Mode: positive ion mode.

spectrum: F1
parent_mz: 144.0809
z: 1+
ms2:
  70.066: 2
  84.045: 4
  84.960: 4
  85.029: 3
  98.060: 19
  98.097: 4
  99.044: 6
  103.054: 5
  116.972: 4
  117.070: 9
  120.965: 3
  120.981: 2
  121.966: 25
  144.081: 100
Best ion formula, uncertain: C10H10N+. Eluted at 9.5 min.

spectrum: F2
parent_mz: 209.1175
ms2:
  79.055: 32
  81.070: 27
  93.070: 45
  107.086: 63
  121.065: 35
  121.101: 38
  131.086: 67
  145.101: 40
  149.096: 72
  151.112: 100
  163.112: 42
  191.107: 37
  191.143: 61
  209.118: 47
[M+H-H2O]+ of C12H18O4; a weak lead is 12-hydroxyjasmonic acid, O=C(O)CC1CCC(=O)C1CC=CCCO or something close to it. Eluted at 9.8 min.
Possible structures for C12H18O4 [M+H-H2O]+ (probability): 0.22 12-hydroxyjasmonic acid, O=C(O)CC1CCC(=O)C1CC=CCCO; 0.06 4'-hydroxyjasmonic acid, CC(O)C=CCC1C(=O)CCC1CC(=O)O; 0.72 something else
Peaks: 79.055 = C6H7+; 81.070 = C6H9+; 93.070 = C7H9+; 107.086 = C8H11+; 121.065 = C8H9O+; 121.101 = C9H13+; 131.086 = C10H11+; 145.101 = C11H13+; 149.096 = C10H13O+; 151.112 = C10H15O+; 163.112 = C11H15O+; 191.107 = C12H15O2+; 209.118 = C12H17O3+ precursor

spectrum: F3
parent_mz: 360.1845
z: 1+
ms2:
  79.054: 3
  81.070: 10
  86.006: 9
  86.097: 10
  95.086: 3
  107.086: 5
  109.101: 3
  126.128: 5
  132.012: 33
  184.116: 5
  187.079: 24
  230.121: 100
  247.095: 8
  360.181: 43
Best ion formula, uncertain: C17H30NO5S+. Eluted at 9.2 min.
Peaks: 81.070 = C6H9+; 86.006 = C3H4NS+; 86.097 = C5H12N+; 107.086 = C8H11+; 126.128 = C8H16N+; 132.012 = C4H6NO2S+; 184.116 = C10H18NS+; 187.079 = C9H15O2S+; 230.121 = C11H20NO2S+; 360.181 = C17H30NO5S+ precursor

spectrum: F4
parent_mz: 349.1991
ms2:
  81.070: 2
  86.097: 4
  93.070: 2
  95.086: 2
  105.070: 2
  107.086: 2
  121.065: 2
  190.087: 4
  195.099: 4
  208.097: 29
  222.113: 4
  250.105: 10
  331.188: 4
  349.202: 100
Small ions: 121.065 C8H9O+, 107.086 C8H11+, 105.070 C8H9+, 95.086 C7H11+, 93.070 C7H9+, 86.097 C5H12N+, 81.070 C6H9+. Eluted at 9.7 min.

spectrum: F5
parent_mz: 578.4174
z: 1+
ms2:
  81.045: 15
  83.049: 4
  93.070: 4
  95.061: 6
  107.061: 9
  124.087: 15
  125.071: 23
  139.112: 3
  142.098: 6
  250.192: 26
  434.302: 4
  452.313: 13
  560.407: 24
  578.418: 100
Best ion formula, uncertain: C32H56N3O6+. Eluted at 9.6 min.
Peaks: 81.045 = C4H5N2+; 93.070 = C7H9+; 95.061 = C5H7N2+; 107.061 = C6H7N2+; 124.087 = C6H10N3+; 125.071 = C6H9N2O+; 139.112 = C9H15O+; 142.098 = C6H12N3O+; 250.192 = C14H24N3O+; 434.302 = C24H40N3O4+; 452.313 = C24H42N3O5+; 560.407 = C32H54N3O5+; 578.418 = C32H56N3O6+ precursor

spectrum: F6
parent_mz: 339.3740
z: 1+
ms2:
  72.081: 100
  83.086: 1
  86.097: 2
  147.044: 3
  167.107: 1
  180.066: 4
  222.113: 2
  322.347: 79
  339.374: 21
[M+H]+ of C22H46N2; a weak lead is N'-[(Z)-octadec-9-enyl]butane-1,4-diamine, CCCCCCCCC=CCCCCCCCCNCCCCN or something close to it. Class: Organonitrogen compounds. Eluted at 9.4 min.
Possible structures for C22H46N2 [M+H]+ (probability): 0.69 N'-[(Z)-octadec-9-enyl]butane-1,4-diamine, CCCCCCCCC=CCCCCCCCCNCCCCN; 0.31 something else
Peaks: 72.081 = C4H10N+; 322.347 = C22H44N+; 339.374 = C22H47N2+ precursor

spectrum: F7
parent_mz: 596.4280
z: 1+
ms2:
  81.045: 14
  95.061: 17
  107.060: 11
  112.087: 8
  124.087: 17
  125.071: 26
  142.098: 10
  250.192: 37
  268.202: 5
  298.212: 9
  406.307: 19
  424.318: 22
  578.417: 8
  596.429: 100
Best ion formula, uncertain: C32H58N3O7+. Eluted at 9.3 min.
Peaks: 81.045 = C4H5N2+; 95.061 = C5H7N2+; 107.060 = C6H7N2+; 112.087 = C5H10N3+; 124.087 = C6H10N3+; 125.071 = C6H9N2O+; 142.098 = C6H12N3O+; 250.192 = C14H24N3O+; 268.202 = C14H26N3O2+; 298.212 = C15H28N3O3+; 406.307 = C23H40N3O3+; 424.318 = C23H42N3O4+; 578.417 = C32H56N3O6+; 596.429 = C32H58N3O7+ precursor

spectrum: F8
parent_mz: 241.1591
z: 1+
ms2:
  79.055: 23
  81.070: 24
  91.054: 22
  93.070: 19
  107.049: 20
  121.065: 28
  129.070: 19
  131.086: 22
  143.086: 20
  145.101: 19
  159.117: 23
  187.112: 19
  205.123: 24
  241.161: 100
Small ions: 159.117 C12H15+, 145.101 C11H13+, 143.086 C11H11+, 131.086 C10H11+, 129.070 C10H9+, 121.065 C8H9O+, 107.049 C7H7O+, 93.070 C7H9+, 91.054 C7H7+, 81.070 C6H9+, 79.055 C6H7+. Eluted at 9.2 min.

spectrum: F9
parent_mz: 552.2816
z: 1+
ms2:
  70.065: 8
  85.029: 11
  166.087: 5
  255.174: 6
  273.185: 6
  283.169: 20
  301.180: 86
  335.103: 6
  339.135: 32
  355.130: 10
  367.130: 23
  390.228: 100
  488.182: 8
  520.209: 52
Ion C28H42NO10+, likely [M+H]+ of C28H41NO10; structure open. Eluted at 9.0 min.
Peaks: 70.065 = C4H8N+; 85.029 = C4H5O2+; 166.087 = C9H12NO2+; 255.174 = C18H23O+; 273.185 = C18H25O2+; 283.169 = C19H23O2+; 301.180 = C19H25O3+; 390.228 = C22H32NO5+

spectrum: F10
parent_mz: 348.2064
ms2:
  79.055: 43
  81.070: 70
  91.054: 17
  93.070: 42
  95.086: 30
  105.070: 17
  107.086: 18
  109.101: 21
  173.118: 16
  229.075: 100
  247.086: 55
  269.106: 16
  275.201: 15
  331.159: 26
Small ions: 173.118 C9H17O3+, 109.101 C8H13+, 107.086 C8H11+, 105.070 C8H9+, 95.086 C7H11+, 93.070 C7H9+, 91.054 C7H7+, 81.070 C6H9+, 79.055 C6H7+. Eluted at 9.7 min.

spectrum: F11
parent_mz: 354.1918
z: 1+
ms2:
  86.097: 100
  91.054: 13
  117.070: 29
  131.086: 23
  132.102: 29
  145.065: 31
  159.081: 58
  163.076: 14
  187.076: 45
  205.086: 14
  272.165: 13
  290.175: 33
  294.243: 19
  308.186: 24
[M+H]+ of C18H27NO6; a weak lead is CCC(C)C(NC(=O)CC1CCC(=O)C1CC=CCC(=O)O)C(=O)O or something close to it. Class: Carboxylic acids and derivatives. Eluted at 9.2 min.
Possible structures for C18H27NO6 [M+H]+ (probability): 0.20 CCC(C)C(NC(=O)CC1CCC(=O)C1CC=CCC(=O)O)C(=O)O; 0.80 something else
Peaks: 86.097 = C5H12N+; 91.054 = C7H7+; 117.070 = C9H9+; 131.086 = C10H11+; 132.102 = C6H14NO2+; 145.065 = C10H9O+; 159.081 = C11H11O+; 163.076 = C10H11O2+; 187.076 = C12H11O2+; 205.086 = C12H13O3+; 272.165 = C17H22NO2+; 290.175 = C17H24NO3+; 308.186 = C17H26NO4+

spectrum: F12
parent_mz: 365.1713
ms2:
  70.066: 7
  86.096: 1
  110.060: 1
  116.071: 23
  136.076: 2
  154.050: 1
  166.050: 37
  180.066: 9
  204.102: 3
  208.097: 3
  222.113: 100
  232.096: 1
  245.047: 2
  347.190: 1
Ion C18H25N2O6+, likely [M+H]+ of C18H24N2O6; structure open. Class: Carboxylic acids and derivatives. Eluted at 9.6 min.
Peaks: 70.066 = C4H8N+; 116.071 = C5H10NO2+; 166.050 = C8H8NO3+; 180.066 = C9H10NO3+; 222.113 = C12H16NO3+

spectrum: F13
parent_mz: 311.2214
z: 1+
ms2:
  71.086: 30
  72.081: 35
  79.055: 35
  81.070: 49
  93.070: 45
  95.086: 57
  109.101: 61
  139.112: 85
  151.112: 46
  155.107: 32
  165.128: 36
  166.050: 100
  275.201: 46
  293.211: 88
The ion is C18H31O4+. Eluted at 9.0 min.
Peaks: 71.086 = C5H11+; 79.055 = C6H7+; 81.070 = C6H9+; 93.070 = C7H9+; 95.086 = C7H11+; 109.101 = C8H13+; 139.112 = C9H15O+; 151.112 = C10H15O+; 155.107 = C9H15O2+; 165.128 = C11H17O+; 275.201 = C18H27O2+; 293.211 = C18H29O3+

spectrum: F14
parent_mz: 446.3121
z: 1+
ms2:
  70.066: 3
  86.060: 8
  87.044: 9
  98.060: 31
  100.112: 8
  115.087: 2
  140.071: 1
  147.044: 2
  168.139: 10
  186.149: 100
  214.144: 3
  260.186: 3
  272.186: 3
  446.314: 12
Best ion formula, uncertain: C23H44NO7+. This ion alone may not settle the call. Eluted at 8.9 min.
Peaks: 86.060 = C4H8NO+; 87.044 = C4H7O2+; 98.060 = C5H8NO+; 100.112 = C6H14N+; 168.139 = C10H18NO+; 186.149 = C10H20NO2+; 446.314 = C23H44NO7+ precursor

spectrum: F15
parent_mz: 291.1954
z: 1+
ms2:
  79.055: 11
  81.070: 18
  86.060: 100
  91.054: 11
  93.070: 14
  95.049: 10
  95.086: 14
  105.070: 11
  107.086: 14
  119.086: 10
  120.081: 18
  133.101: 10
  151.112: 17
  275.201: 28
Small ions: 151.112 C10H15O+, 133.101 C10H13+, 119.086 C9H11+, 107.086 C8H11+, 105.070 C8H9+, 95.086 C7H11+, 95.049 C6H7O+, 93.070 C7H9+, 91.054 C7H7+, 86.060 C4H8NO+, 81.070 C6H9+, 79.055 C6H7+. Eluted at 9.1 min.

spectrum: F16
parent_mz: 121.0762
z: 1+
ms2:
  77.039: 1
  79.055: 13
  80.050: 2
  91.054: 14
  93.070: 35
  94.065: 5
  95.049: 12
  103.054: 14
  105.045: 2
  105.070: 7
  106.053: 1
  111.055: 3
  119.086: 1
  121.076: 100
Ion C7H9N2+, likely [M+H]+ of C7H8N2; structure open. Eluted at 9.2 min.

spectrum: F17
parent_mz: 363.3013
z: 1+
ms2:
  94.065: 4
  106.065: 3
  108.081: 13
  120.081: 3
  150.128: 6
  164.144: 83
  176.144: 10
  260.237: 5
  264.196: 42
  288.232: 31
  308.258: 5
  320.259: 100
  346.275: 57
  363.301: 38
Best ion formula, uncertain: C22H39N2O2+. This scan alone may not settle the call. Eluted at 9.6 min.
Peaks: 108.081 = C7H10N+; 150.128 = C10H16N+; 164.144 = C11H18N+; 176.144 = C12H18N+; 260.237 = C18H30N+; 264.196 = C16H26NO2+; 288.232 = C19H30NO+; 308.258 = C19H34NO2+; 320.259 = C20H34NO2+; 346.275 = C22H36NO2+; 363.301 = C22H39N2O2+ precursor

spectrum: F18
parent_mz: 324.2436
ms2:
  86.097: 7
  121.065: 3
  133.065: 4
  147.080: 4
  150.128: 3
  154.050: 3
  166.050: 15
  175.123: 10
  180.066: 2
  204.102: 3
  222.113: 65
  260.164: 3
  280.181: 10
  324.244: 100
Best ion formula, uncertain: C21H30N3+. Eluted at 9.6 min.

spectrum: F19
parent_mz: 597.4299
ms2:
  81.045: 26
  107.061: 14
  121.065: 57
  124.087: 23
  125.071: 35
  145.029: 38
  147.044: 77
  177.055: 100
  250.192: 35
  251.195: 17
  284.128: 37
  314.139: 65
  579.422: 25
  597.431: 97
Small ions: 125.071 C6H9N2O+, 124.087 C6H10N3+, 121.065 C8H9O+, 107.061 C6H7N2+, 81.045 C4H5N2+. Eluted at 9.4 min.

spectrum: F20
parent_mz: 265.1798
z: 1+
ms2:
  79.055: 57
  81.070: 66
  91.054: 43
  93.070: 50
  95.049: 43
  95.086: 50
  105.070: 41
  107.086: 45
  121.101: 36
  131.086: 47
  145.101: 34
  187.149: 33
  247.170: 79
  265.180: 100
Neutral losses: H2O to 247.170. Small ions: 145.101 C11H13+, 131.086 C10H11+, 121.101 C9H13+, 107.086 C8H11+, 105.070 C8H9+, 95.086 C7H11+, 95.049 C6H7O+, 93.070 C7H9+, 91.054 C7H7+, 81.070 C6H9+, 79.055 C6H7+. Eluted at 9.2 min.

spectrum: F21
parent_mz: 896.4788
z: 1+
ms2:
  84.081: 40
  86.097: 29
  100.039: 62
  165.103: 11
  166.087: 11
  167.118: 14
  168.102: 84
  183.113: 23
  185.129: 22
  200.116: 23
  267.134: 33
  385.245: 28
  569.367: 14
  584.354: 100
Small ions: 167.118 C9H15N2O+, 165.103 C9H13N2O+, 100.039 C4H6NO2+, 86.097 C5H12N+, 84.081 C5H10N+. Eluted at 9.0 min.

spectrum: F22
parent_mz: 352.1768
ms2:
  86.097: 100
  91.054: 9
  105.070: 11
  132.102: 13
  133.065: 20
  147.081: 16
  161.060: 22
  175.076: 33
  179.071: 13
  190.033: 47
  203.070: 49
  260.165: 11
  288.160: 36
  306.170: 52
Ion C18H26NO6+, likely [M+H]+ of C18H25NO6; structure open. Class: Carboxylic acids and derivatives. Eluted at 9.7 min.
Peaks: 86.097 = C5H12N+; 91.054 = C7H7+; 105.070 = C8H9+; 132.102 = C6H14NO2+; 133.065 = C9H9O+; 147.081 = C10H11O+; 161.060 = C10H9O2+; 175.076 = C11H11O2+; 179.071 = C10H11O3+; 203.070 = C12H11O3+; 260.165 = C16H22NO2+; 288.160 = C17H22NO3+; 306.170 = C17H24NO4+

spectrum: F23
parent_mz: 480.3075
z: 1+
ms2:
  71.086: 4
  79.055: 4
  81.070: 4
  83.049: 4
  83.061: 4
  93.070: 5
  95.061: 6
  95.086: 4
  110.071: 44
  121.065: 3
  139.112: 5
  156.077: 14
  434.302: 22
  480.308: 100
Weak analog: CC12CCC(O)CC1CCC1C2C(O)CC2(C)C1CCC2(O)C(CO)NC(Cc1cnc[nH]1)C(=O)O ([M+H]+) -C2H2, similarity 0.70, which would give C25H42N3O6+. Formula candidates: C25H42N3O6+ (score 0.75, explains 100%). Top candidate: [M+H]+ of C25H41N3O6. If C25H42N3O6+: fragments: 434.302 C24H40N3O4+, 156.077 C6H10N3O2+, 139.112 C9H15O+, 121.065 C8H9O+, 110.071 C5H8N3+, 95.086 C7H11+, 95.061 C5H7N2+, 93.070 C7H9+, 83.061 C4H7N2+, 83.049 C5H7O+, 81.070 C6H9+, 79.055 C6H7+, 71.086 C5H11+. Neutral losses: CH2O2 to 434.302. Eluted at 9.0 min.

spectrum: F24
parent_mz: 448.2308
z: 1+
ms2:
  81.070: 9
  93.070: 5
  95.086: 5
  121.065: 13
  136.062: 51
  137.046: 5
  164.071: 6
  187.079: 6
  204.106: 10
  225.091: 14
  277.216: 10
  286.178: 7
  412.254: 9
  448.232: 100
Neutral losses: HCl to 412.254, C6H10O5 to 286.178. Small ions: 137.046 C5H5N4O+, 136.062 C5H6N5+, 121.065 C8H9O+, 95.086 C7H11+, 93.070 C7H9+, 81.070 C6H9+. Eluted at 9.6 min.

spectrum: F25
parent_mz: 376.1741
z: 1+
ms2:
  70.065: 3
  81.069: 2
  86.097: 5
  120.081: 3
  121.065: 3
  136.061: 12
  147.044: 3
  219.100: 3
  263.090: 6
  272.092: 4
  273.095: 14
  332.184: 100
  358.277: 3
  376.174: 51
[M+Na]+ of C18H27NO6; a weak lead is CCC(C)C(NC(=O)CC1CCC(=O)C1CC=CCC(=O)O)C(=O)O or something close to it. Class: Carboxylic acids and derivatives. This ion alone may not settle the call. Eluted at 9.1 min.
Peaks: 86.097 = C5H12N+; 136.061 = C4H10NO4+; 263.090 = C12H16NaO5+; 332.184 = C17H27NNaO4+; 376.174 = C18H27NNaO6+ precursor

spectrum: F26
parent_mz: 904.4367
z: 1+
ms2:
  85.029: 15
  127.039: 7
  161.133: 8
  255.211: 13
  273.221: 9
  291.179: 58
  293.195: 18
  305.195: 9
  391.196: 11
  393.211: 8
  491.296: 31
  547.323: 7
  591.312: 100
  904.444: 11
Small ions: 161.133 C12H17+, 127.039 C6H7O3+, 85.029 C4H5O2+. Eluted at 8.9 min.

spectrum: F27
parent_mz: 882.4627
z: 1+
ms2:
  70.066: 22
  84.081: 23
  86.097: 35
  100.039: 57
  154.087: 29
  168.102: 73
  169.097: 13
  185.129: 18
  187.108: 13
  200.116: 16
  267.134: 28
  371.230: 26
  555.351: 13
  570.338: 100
Small ions: 154.087 C8H12NO2+, 100.039 C4H6NO2+, 86.097 C5H12N+, 84.081 C5H10N+, 70.066 C4H8N+. Eluted at 8.9 min.

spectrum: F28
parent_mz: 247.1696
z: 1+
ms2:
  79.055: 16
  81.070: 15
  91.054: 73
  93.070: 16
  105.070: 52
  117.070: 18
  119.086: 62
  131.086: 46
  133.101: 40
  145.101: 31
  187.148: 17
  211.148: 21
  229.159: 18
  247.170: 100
Neutral losses: H2O to 229.159, 2 H2O to 211.148, C2H4O2 to 187.148. Small ions: 145.101 C11H13+, 133.101 C10H13+, 131.086 C10H11+, 119.086 C9H11+, 117.070 C9H9+, 105.070 C8H9+, 93.070 C7H9+, 91.054 C7H7+, 81.070 C6H9+, 79.055 C6H7+. Eluted at 8.9 min.

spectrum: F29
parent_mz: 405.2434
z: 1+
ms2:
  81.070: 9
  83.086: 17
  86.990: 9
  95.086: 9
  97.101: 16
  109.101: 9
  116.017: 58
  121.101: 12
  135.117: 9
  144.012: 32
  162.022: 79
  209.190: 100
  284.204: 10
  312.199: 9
Best ion formula, uncertain: C19H37N2O5S+. Class: Carboxylic acids and derivatives. Eluted at 9.8 min.
Possible structures for C19H36N2O5S [M+H]+ (probability): 0.16 CCCCCCCCCCCC(O)CC(=O)NC(CS)C(=O)NCC(=O)O (in silico); 0.84 something else
Peaks: 81.070 = C6H9+; 83.086 = C6H11+; 86.990 = C3H3OS+; 95.086 = C7H11+; 97.101 = C7H13+; 109.101 = C8H13+; 116.017 = C4H6NOS+; 121.101 = C9H13+; 135.117 = C10H15+; 144.012 = C5H6NO2S+; 162.022 = C5H8NO3S+; 209.190 = C14H25O+; 284.204 = C16H30NOS+; 312.199 = C17H30NO2S+

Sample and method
Species: Solanum lycopersicum
Mass spectrometer: Q Exactive
Preparation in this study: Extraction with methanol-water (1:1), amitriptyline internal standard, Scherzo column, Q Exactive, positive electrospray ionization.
Sample metadata: material: Endocarp; extract: methanol-water (1:1); method: Scherzo column, positive ESI, Q Exactive
Data set: Tomato Endophyte Positive Mode
MassIVE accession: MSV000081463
